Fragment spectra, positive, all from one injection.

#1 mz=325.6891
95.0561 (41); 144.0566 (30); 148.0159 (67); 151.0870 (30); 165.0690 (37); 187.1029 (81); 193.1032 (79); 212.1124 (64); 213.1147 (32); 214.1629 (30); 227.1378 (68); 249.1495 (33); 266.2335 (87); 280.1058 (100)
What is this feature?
Unknown. Observed at 243 s.

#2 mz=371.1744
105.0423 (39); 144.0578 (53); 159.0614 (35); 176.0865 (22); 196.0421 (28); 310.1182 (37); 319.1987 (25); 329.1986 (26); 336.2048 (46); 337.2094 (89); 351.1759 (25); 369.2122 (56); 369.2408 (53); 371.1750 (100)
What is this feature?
No confident match or formula. Observed at 230 s.

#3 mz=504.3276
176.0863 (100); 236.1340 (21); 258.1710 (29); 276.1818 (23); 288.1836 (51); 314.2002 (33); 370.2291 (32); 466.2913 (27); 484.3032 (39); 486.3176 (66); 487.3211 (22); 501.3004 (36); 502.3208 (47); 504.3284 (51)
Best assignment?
Mass differences fit H2O to 486.3176. Observed at 228 s.

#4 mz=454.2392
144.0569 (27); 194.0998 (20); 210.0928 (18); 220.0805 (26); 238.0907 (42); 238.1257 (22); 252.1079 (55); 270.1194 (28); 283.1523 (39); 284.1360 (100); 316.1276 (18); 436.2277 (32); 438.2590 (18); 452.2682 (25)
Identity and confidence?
Mass differences fit H2O to 436.2277. Observed at 233 s.

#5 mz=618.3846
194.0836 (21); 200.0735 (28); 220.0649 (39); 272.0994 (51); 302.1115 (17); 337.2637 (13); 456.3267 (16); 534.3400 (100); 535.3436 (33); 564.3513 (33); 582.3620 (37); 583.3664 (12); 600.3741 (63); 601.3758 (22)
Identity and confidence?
Mass differences fit H2O to 600.3741, 2 H2O to 582.3620, 3 H2O to 564.3513. Observed at 292 s.

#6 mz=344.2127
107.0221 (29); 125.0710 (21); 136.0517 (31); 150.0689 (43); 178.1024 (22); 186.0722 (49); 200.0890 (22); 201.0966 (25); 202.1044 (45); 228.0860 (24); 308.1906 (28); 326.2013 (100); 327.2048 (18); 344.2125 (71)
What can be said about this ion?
Mass differences fit H2O to 326.2013, 2 H2O to 308.1906. Small ions: 125.0710 C6H9N2O+. Observed at 253 s.

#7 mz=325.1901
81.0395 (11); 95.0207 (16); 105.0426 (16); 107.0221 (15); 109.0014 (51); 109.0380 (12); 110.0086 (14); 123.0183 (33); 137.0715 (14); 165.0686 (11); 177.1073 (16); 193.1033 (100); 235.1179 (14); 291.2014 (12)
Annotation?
Mass differences fit H2S to 291.2014. Small ions: 123.0183 C5H3N2O2+. Observed at 274 s.

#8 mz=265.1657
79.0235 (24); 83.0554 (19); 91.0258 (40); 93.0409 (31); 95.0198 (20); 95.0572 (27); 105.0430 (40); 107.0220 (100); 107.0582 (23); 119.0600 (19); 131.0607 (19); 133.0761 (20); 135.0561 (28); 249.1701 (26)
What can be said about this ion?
Small ions: 133.0761 C8H9N2+, 131.0607 C8H7N2+, 119.0600 C7H7N2+. Observed at 234 s.

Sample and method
Species: Cortinarius anomalovelatus
Mass spectrometer: impact HD
Extract: methanol
Material: mushroom fruiting body tissue
Setting: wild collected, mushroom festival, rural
Study: Mount Pisgah Mushrooms 2019 Samples
